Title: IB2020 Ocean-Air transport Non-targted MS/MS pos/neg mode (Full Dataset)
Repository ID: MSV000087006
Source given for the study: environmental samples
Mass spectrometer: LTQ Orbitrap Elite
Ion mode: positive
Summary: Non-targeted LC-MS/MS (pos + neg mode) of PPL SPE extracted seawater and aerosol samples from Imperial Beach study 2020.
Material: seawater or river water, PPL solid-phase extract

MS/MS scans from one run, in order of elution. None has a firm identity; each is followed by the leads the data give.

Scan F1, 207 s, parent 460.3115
strong (>30%): 89.0592 [C4H9O2+] 133.0854 [C6H13O3+]
medium (5-30%): 134.0887 177.1115 [C8H17O4+] 415.2525 [C18H39O10+ loss of C2H7N]
weak (<5%): 87.0436 [C4H7O2+] 90.0625 107.0697 [C4H11O3+] 131.0698 221.1378
Annotation?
[M+NH4]+ of C20H42O10; best candidate, uncertain: PEG-10EO, CCOCCOCCOCCOCCOCCOCCOCCOCCOCCO. Likely class: Organooxygen compounds.
Structure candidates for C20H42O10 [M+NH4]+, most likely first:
0.55 PEG-10EO, CCOCCOCCOCCOCCOCCOCCOCCOCCOCCO
0.45 not listed

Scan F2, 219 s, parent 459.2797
strong (>30%): 89.0591 [C4H9O2+ (*CCOCCO)] 133.0853 [C6H13O3+ (*CCOCCOCCO)]
medium (5-30%): 87.0439 [C4H7O2+] 107.0700 [C4H11O3+ (*OCCOCCO)] 131.0697 [C6H11O3+] 177.1118 [C8H17O4+ (*CCOCCOCCOCCO)]
weak (<5%): 149.1158 164.0701 393.1934 398.1724
Which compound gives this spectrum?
Likely decaethylene glycol, OCCOCCOCCOCCOCCOCCOCCOCCOCCOCCO (C20H42O11, [M+H]+). Likely class: Organooxygen compounds.
Structure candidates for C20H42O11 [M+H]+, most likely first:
0.71 decaethylene glycol, OCCOCCOCCOCCOCCOCCOCCOCCOCCOCCO
0.29 not listed

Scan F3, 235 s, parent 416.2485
strong (>30%): 117.0540 [C5H9O3+]
medium (5-30%): 89.0591 [C4H9O2+] 133.0853 [C6H13O3+] 161.0802 [C7H13O4+] 177.1113 [C8H17O4+]
weak (<5%): 59.0488 87.0434 416.2491 [precursor]
Annotation?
Tentatively COC(=O)COCCOCCOCCOCCOCCOCCOCCO or a related isomer (C17H34O10, [M+NH4]+). Likely class: Carboxylic acids and derivatives.
Structure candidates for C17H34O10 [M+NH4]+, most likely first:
0.38 COC(=O)COCCOCCOCCOCCOCCOCCOCCO
0.62 not listed

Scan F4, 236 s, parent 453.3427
strong (>30%): 322.2476 [C18H32N3O2+] 435.3314 [C24H43N4O3+ loss of H2O] 453.3417 [precursor]
medium (5-30%): 209.1642 [C12H21N2O+] 228.1587 [C12H22NO3+] 323.2518 340.2575 [C18H34N3O3+] 436.3344
weak (<5%): 114.0908 226.1906
Annotation?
[M+H]+ of C24H44N4O4; best candidate, uncertain: O=C1CCCCCNC(=O)CCCCCNC(=O)CCCCCNC(=O)CCCCCN1. Likely class: Lactams.
Structure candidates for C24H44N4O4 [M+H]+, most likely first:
0.65 O=C1CCCCCNC(=O)CCCCCNC(=O)CCCCCNC(=O)CCCCCN1
0.35 not listed

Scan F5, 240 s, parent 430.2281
strong (>30%): 103.0384 [C4H7O3+] 117.0540 [C5H9O3+ (*CCOCC(=O)OC)]
medium (5-30%): 103.0747 [C5H11O2+] 147.0646 [C6H11O4+] 161.0802 [C7H13O4+ (*CCOCCOCC(=O)OC)]
weak (<5%): 59.0487 89.0591 118.0572 133.0854 147.1009
What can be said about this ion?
Likely COC(=O)COCCOCCOCCOCCOCCOCCOCC(=O)O (C17H32O11, [M+NH4]+). Likely class: Carboxylic acids and derivatives.
Structure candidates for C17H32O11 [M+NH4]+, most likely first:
0.74 COC(=O)COCCOCCOCCOCCOCCOCCOCC(=O)O
0.26 not listed

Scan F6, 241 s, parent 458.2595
strong (>30%): 103.0384 [C4H7O3+] 117.0539 [C5H9O3+]
medium (5-30%): 89.0586 [C4H9O2+] 103.0747 [C5H11O2+] 161.0794 [C7H13O4+] 251.2442 262.2581 421.1922 429.1837 440.1673
Identity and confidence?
Tentatively COC(=O)CCOCCOCCOCCOCCOCCOCCOCC(=O)OC or a related isomer (C19H36O11, [M+NH4]+). Likely class: Carboxylic acids and derivatives.
Structure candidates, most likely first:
0.34 COC(=O)CCOCCOCCOCCOCCOCCOCCOCC(=O)OC as [M+NH4]+
0.16 NOCCOCCOCCOCCOCCOCCOCCOCCOCCC(=O)O as [M+H]+
0.03 COC(=O)CCOCCOCCOCCOCCOCCOCCOCCC(=O)O as [M+NH4]+
0.47 not listed

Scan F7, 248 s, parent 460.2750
strong (>30%): 117.0540 [C5H9O3+] 133.0853 [C6H13O3+ (*CCOCCOCCO)]
medium (5-30%): 89.0591 [C4H9O2+ (*CCOCCO)] 161.0802 [C7H13O4+] 177.1114 [C8H17O4+ (*CCOCCOCCOCCO)]
weak (<5%): 59.0487 87.0435 118.0573
Which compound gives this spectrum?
Likely COC(=O)COCCOCCOCCOCCOCCOCCOCCOCCO (C19H38O11, [M+NH4]+). Likely class: Carboxylic acids and derivatives.
Structure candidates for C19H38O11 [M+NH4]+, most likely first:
0.74 COC(=O)COCCOCCOCCOCCOCCOCCOCCOCCO
0.05 O=C(O)CCOCCOCCOCCOCCOCCOCCOCCOCCO
0.21 not listed

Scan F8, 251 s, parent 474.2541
strong (>30%): 103.0384 [C4H7O3+] 117.0541 [C5H9O3+ (*CCOCC(=O)OC)]
medium (5-30%): 147.0646 [C6H11O4+] 161.0803 [C7H13O4+ (*CCOCCOCC(=O)OC)]
weak (<5%): 59.0488 87.0434 89.0593 103.0748 [C5H11O2+] 133.0854 [C6H13O3+] 147.1013
Best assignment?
Likely COC(=O)COCCOCCOCCOCCOCCOCCOCCOCC(=O)O (C19H36O12, [M+NH4]+). Likely class: Carboxylic acids and derivatives.
Structure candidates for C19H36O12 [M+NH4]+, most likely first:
0.72 COC(=O)COCCOCCOCCOCCOCCOCCOCCOCC(=O)O
0.28 not listed

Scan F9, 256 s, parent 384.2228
strong (>30%): 117.0541 [C5H9O3+]
medium (5-30%): 161.0803 [C7H13O4+] 384.2206 [precursor]
weak (<5%): 118.0573
Identity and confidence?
[M+NH4]+ of C16H30O9; best candidate, uncertain: CCOC(=O)CCOCCOCCOCCOCCOCC(=O)OC. Likely class: Carboxylic acids and derivatives.
Structure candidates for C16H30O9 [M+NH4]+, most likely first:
0.66 CCOC(=O)CCOCCOCCOCCOCCOCC(=O)OC
0.34 not listed

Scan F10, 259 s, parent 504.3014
strong (>30%): 117.0541 [C5H9O3+] 133.0854 [C6H13O3+ (*CCOCCOCCO)]
medium (5-30%): 89.0592 [C4H9O2+ (*CCOCCO)] 161.0802 [C7H13O4+] 177.1118 [C8H17O4+ (*CCOCCOCCOCCO)]
weak (<5%): 59.0488 [C3H7O+] 87.0435
Identity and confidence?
Likely COC(=O)COCCOCCOCCOCCOCCOCCOCCOCCOCCO (C21H42O12, [M+NH4]+). Likely class: Carboxylic acids and derivatives.
Structure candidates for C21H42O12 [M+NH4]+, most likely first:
0.79 COC(=O)COCCOCCOCCOCCOCCOCCOCCOCCOCCO
0.21 not listed

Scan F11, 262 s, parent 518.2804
strong (>30%): 103.0385 [C4H7O3+] 117.0542 [C5H9O3+]
medium (5-30%): 133.0856 [C6H13O3+] 147.0648 [C6H11O4+] 161.0803 [C7H13O4+]
weak (<5%): 59.0488 87.0437 89.0592 [C4H9O2+] 103.0749 [C5H11O2+] 131.0698
Which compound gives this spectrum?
[M+NH4]+ of C21H40O13; best candidate, uncertain: COC(=O)COCCOCCOCCOCCOCCOCCOCCOCCOCC(=O)O. Likely class: Carboxylic acids and derivatives.
Structure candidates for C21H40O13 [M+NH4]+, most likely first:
0.67 COC(=O)COCCOCCOCCOCCOCCOCCOCCOCCOCC(=O)O
0.33 not listed

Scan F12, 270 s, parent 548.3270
strong (>30%): 117.0540 [C5H9O3+]
medium (5-30%): 87.0433 [C4H7O2+] 89.0591 [C4H9O2+ (*CCOCCO)] 133.0852 [C6H13O3+ (*CCOCCOCCO)] 161.0800 [C7H13O4+] 177.1113 [C8H17O4+ (*CCOCCOCCOCCO)]
weak (<5%): 59.0486 131.0692
Best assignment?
Likely COC(=O)COCCOCCOCCOCCOCCOCCOCCOCCOCCOCCO (C23H46O13, [M+NH4]+). Likely class: Carboxylic acids and derivatives.
Structure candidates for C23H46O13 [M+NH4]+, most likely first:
0.73 COC(=O)COCCOCCOCCOCCOCCOCCOCCOCCOCCOCCO
0.04 O=C(O)CCOCCOCCOCCOCCOCCOCCOCCOCCOCCOCCO
0.23 not listed

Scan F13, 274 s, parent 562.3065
strong (>30%): 103.0385 [C4H7O3+] 117.0541 [C5H9O3+]
medium (5-30%): 89.0592 [C4H9O2+] 133.0854 [C6H13O3+] 147.0647 [C6H11O4+] 161.0804 [C7H13O4+]
weak (<5%): 59.0488 [C3H7O+] 87.0436 [C4H7O2+] 103.0748 [C5H11O2+] 118.0574
What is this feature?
[M+NH4]+ of C23H44O14; best candidate, uncertain: COC(=O)COCCOCCOCCOCCOCCOCCOCCOCCOCCOCC(=O)O. Likely class: Carboxylic acids and derivatives.
Structure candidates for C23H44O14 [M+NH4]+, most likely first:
0.63 COC(=O)COCCOCCOCCOCCOCCOCCOCCOCCOCCOCC(=O)O
0.37 not listed

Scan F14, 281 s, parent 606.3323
strong (>30%): 103.0384 [C4H7O3+] 117.0541 [C5H9O3+ (*CCOCC(=O)OC)]
medium (5-30%): 89.0592 [C4H9O2+] 133.0854 [C6H13O3+] 147.0647 [C6H11O4+] 161.0803 [C7H13O4+ (*CCOCCOCC(=O)OC)]
weak (<5%): 59.0487 [C3H7O+] 87.0435 [C4H7O2+] 103.0747 131.0698
Best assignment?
Likely COC(=O)COCCOCCOCCOCCOCCOCCOCCOCCOCCOCCOCC(=O)O (C25H48O15, [M+NH4]+). Likely class: Carboxylic acids and derivatives.
Structure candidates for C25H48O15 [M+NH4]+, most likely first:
0.71 COC(=O)COCCOCCOCCOCCOCCOCCOCCOCCOCCOCCOCC(=O)O
0.29 not listed

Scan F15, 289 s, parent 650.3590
strong (>30%): 103.0385 [C4H7O3+] 117.0541 [C5H9O3+ (*CCOCC(=O)OC)]
medium (5-30%): 59.0488 [C3H7O+] 87.0436 [C4H7O2+] 89.0592 [C4H9O2+] 133.0855 [C6H13O3+] 147.0648 [C6H11O4+] 161.0804 [C7H13O4+ (*CCOCCOCC(=O)OC)]
weak (<5%): 103.0748 131.0697
Which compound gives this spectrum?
Likely COC(=O)COCCOCCOCCOCCOCCOCCOCCOCCOCCOCCOCCOCC(=O)O (C27H52O16, [M+NH4]+). Likely class: Carboxylic acids and derivatives.
Structure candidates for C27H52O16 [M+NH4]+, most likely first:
0.71 COC(=O)COCCOCCOCCOCCOCCOCCOCCOCCOCCOCCOCCOCC(=O)O
0.29 not listed

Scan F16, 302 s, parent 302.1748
strong (>30%): 135.0799 [C9H11O+ (*C(C)(C)c1ccc(O)cc1)] 302.1749 [precursor]
medium (5-30%): 74.0596 [C3H8NO+] 260.1275 [C15H18NO3+ loss of C3H6] 267.1371 [C18H19O2+ loss of H2O + NH3]
weak (<5%): 218.0913 242.1169 [C15H16NO2+ loss of C3H8O] 256.1351 284.1322 284.2220
Identity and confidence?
Likely 4-[2-[4-(3-amino-2-hydroxypropoxy)phenyl]propan-2-yl]phenol, CC(C)(c1ccc(O)cc1)c1ccc(OCC(O)CN)cc1 (C18H23NO3, [M+H]+). Likely class: Benzene and substituted derivatives.
Structure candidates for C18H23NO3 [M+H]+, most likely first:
0.73 4-[2-[4-(3-amino-2-hydroxypropoxy)phenyl]propan-2-yl]phenol, CC(C)(c1ccc(O)cc1)c1ccc(OCC(O)CN)cc1
0.27 not listed

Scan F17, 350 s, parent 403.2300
strong (>30%): 403.2288 [precursor]
medium (5-30%): 331.2080 [C15H32NaO6+ loss of C3H4O2]
weak (<5%): 332.2114
Annotation?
Ion C18H36NaO8+, likely [M+Na]+ of C18H36O8; structure open.
Structure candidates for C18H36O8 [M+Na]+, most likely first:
0.30 CC(O)COC(C)COC(C)COC(C)COC(C)COCCC(=O)O
0.12 CCC(C)COCCOCCOCCOCCOCCOCCC(=O)O
0.03 CC(O)COC(C)COC(C)COC(C)COC(C)COC(C)C(=O)O (in silico)
0.55 not listed

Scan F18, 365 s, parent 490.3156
strong (>30%): 110.0959 [C7H12N+] 472.3041 [C28H42NO5+ loss of H2O] 473.3075 490.3145 [precursor]
medium (5-30%): 111.0992 416.3143 [C26H42NO3+ loss of C2H2O3] 417.3176
weak (<5%): 454.2939 [C28H40NO4+ loss of 2 H2O] 462.3195 463.3245
Annotation?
Ion formula probably C28H44NO6+.
Structure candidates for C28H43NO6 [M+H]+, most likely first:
0.18 Borrelidin, CC1CC(C)CC(C)C(O)C(C#N)=CC=CCC(C2CCCC2C(=O)O)OC(=O)CC(O)C(C)C1
0.82 not listed

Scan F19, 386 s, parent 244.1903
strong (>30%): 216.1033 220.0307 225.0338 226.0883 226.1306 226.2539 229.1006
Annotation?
Composition C13H26NO3+; not identified further. A better scan would help confirm this.

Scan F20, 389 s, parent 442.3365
strong (>30%): 59.0487 [C3H7O+] 117.0904 [C6H13O2+] 175.1322 [C9H19O3+]
medium (5-30%): 115.0748 [C6H11O2+] 117.0540 [C5H9O3+] 150.0904 [C9H12NO+] 233.1741 [C12H25O4+]
weak (<5%): 101.0955 [C6H13O+] 251.1832 431.9952
Best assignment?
Likely PPG (7), CC(O)COC(C)COC(C)COC(C)COC(C)COC(C)COC(C)CO (C21H44O8, [M+NH4]+). Likely class: Organooxygen compounds.
Structure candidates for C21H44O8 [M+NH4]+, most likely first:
0.85 PPG (7), CC(O)COC(C)COC(C)COC(C)COC(C)COC(C)COC(C)CO
0.03 CC(O)COCC(C)OCC(C)OCC(C)OCC(C)OCC(C)OCC(C)O
0.12 not listed

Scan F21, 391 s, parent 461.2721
strong (>30%): 461.2708 [precursor]
medium (5-30%): 389.2499 [C18H38NaO7+ loss of C3H4O2]
weak (<5%): 390.2533
Annotation?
Tentatively CCCCCCOCCOCCOCCOCCOCCOCCOCCC(=O)O or a related isomer (C21H42O9, [M+Na]+). Likely class: Carboxylic acids and derivatives.
Structure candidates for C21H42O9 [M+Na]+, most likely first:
0.38 CCCCCCOCCOCCOCCOCCOCCOCCOCCC(=O)O
0.17 CC(O)COC(C)COC(C)COC(C)COC(C)COC(C)COCCC(=O)O
0.03 CC(O)COC(C)COC(C)COC(C)COC(C)COC(C)COC(C)C(=O)O (in silico)
0.42 not listed

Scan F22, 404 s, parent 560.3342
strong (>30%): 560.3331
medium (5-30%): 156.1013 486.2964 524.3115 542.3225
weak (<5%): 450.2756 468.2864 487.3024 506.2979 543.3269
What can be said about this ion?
Neutral losses: H2O to 542.3225, 2 H2O to 524.3115. Tentative formulas, best first: C28H51NO8P+ (82% of fragment height); C33H47NNaO5+ (82% of fragment height). If right, neutral C28H50NO8P, [M+H]+. Assuming C28H51NO8P+: main product ions: 542.3225 C28H49NO7P+, 524.3115 C28H47NO6P+, 486.2964 C25H45NO6P+, 468.2864 C25H43NO5P+, 450.2756 C25H41NO4P+, 156.1013 C8H14NO2+. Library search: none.

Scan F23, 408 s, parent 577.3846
strong (>30%): 577.3831 [precursor]
medium (5-30%): 437.2994 [C24H41N2O5+] 559.3722 [C32H51N2O6+ loss of H2O] 560.3758
weak (<5%): 148.0038 170.1533 [C10H20NO+] 344.2548 424.2445 461.3369 [C27H45N2O4+] 541.3631 [C32H49N2O5+ loss of 2 H2O]
What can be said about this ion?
Ion formula probably C32H53N2O7+.

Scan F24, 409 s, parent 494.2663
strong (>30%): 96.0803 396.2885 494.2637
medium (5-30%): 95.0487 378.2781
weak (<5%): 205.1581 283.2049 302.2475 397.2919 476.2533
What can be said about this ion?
Neutral losses: H3PO4 to 396.2885. Small ions: 96.0803 C6H10N+, 95.0487 C6H7O+. Tentative formulas, best first: C27H41ClNO5+ (93% of fragment height). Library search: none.

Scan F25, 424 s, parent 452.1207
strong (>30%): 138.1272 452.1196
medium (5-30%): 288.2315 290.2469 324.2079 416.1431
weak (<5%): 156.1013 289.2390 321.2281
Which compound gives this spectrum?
Neutral losses: HCl to 416.1431. Small ions: 138.1272 C9H16N+. No confident formula. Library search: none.

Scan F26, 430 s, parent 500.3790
strong (>30%): 59.0487 [C3H7O+] 117.0905 [C6H13O2+]
medium (5-30%): 57.0333 [C3H5O+] 115.0753 [C6H11O2+] 133.1732 144.8199 172.9965 175.1322 [C9H19O3+] 233.1742 [C12H25O4+] 327.1010
What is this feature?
[M+NH4]+ of C24H50O9; best candidate, uncertain: PPG (8), CC(O)COC(C)COC(C)COC(C)COC(C)COC(C)COC(C)COC(C)CO. Likely class: Organooxygen compounds.
Structure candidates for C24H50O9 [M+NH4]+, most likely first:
0.69 PPG (8), CC(O)COC(C)COC(C)COC(C)COC(C)COC(C)COC(C)COC(C)CO
0.06 CC(O)COC(C)COC(C)COC(C)COCC(C)OCC(C)OCC(C)OCC(C)O
0.25 not listed

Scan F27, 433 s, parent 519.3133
strong (>30%): 519.3136 [precursor]
medium (5-30%): 447.2911 [C21H44NaO8+ loss of C3H4O2]
weak (<5%): 127.0390 145.0495 156.1014 444.3433 445.3489 448.2947 500.3715 501.3754
Identity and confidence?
[M+Na]+ of C24H48O10; best candidate, uncertain: CCCCCCCOCCOCCOCCOCCOCCOCCOCCOCCC(=O)O.
Structure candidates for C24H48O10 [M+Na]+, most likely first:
0.67 CCCCCCCOCCOCCOCCOCCOCCOCCOCCOCCC(=O)O
0.05 CC(O)COC(C)COC(C)COC(C)COC(C)COC(C)COC(C)COCCC(=O)O
0.28 not listed

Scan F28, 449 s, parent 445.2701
strong (>30%): 206.0449 240.2310 [C15H30NO+] 445.2688 [precursor]
medium (5-30%): 307.2709 [C17H36N2NaO+] 427.2089
weak (<5%): 107.0851 163.1114 173.0951 203.1062 285.2885
What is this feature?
Tentatively CCCCCCCCCCCC(=O)NCCC[N+](C)(C)CC(O)CS(=O)(=O)[O-] or a related isomer (C20H42N2O5S, [M+Na]+).
Structure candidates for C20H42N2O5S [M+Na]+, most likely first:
0.41 CCCCCCCCCCCC(=O)NCCC[N+](C)(C)CC(O)CS(=O)(=O)[O-]
0.59 not listed

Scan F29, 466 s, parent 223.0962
strong (>30%): 149.0229 [C8H5O3+ loss of C4H10O] 177.0542 [C10H9O3+ loss of C2H6O]
medium (5-30%): 191.1060 195.1163 203.0491 205.1214 217.0643
weak (<5%): 117.0542 [C5H9O3+] 163.1114 193.0640
Best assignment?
[M+H]+ of C12H14O4; best candidate, uncertain: Diethyl phthalate, CCOC(=O)c1ccccc1C(=O)OCC.
Structure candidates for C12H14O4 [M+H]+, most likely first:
0.64 Diethyl phthalate, CCOC(=O)c1ccccc1C(=O)OCC
0.36 not listed

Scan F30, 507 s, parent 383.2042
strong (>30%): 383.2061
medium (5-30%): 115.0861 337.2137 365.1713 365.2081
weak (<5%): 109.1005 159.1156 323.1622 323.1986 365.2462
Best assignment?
Small ions: 115.0861 C5H11N2O+, 109.1005 C8H13+. No confident formula. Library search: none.

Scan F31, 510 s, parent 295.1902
strong (>30%): 221.1164 [C13H17O3+ loss of C4H10O] 239.1266 [C13H19O4+ loss of C4H8]
medium (5-30%): 85.0279 [C4H5O2+] 101.0228 [C4H5O3+] 139.1111 [C9H15O+] 175.1113 [C12H15O+] 179.1059 [C11H15O2+] 193.1217 [C12H17O2+] 203.1063 295.1928
Best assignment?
Ion C17H27O4+, likely [M+H]+ of C17H26O4; structure open.

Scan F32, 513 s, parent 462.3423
strong (>30%): 104.1065 [C5H14NO+] 462.3417 [precursor]
medium (5-30%): 132.1015 [C6H14NO2+]
weak (<5%): 66.9292 86.0963 178.1069 [C7H16NO4+] 334.2047 334.2348 426.2247 455.9955
Best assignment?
Tentatively LDGCC 14:0, CCCCCCCCCCCCCC(=O)OCC(O)COC(OCC[N+](C)(C)C)C(=O)[O-] or a related isomer (C24H47NO7, [M+H]+).
Structure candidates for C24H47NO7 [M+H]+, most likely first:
0.61 LDGCC 14:0, CCCCCCCCCCCCCC(=O)OCC(O)COC(OCC[N+](C)(C)C)C(=O)[O-]
0.39 not listed

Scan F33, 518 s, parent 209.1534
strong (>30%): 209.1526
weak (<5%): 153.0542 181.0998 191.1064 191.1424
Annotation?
Ion C13H21O2+, likely [M+H]+ of C13H20O2; structure open.

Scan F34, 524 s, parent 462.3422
strong (>30%): 104.1064 [C5H14NO+] 462.3407 [precursor]
medium (5-30%): 132.1013 [C6H14NO2+]
weak (<5%): 86.0959 334.2358
Identity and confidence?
Tentatively LDGCC 14:0, CCCCCCCCCCCCCC(=O)OCC(O)COC(OCC[N+](C)(C)C)C(=O)[O-] or a related isomer (C24H47NO7, [M+H]+).
Structure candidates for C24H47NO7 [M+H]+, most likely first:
0.63 LDGCC 14:0, CCCCCCCCCCCCCC(=O)OCC(O)COC(OCC[N+](C)(C)C)C(=O)[O-]
0.37 not listed
